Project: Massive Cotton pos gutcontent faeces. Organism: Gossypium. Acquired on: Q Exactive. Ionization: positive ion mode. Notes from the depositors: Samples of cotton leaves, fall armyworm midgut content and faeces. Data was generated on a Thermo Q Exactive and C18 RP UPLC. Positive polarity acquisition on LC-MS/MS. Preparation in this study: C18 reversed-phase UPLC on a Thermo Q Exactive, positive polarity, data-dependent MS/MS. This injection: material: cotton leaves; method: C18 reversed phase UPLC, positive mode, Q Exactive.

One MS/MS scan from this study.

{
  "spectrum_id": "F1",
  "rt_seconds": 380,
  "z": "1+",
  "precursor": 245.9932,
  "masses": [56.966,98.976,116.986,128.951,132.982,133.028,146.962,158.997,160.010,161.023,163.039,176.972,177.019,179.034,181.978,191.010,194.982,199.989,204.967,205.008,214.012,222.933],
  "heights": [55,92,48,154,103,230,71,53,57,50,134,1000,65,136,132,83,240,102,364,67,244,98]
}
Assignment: Likely inorganic or metal-containing ion.
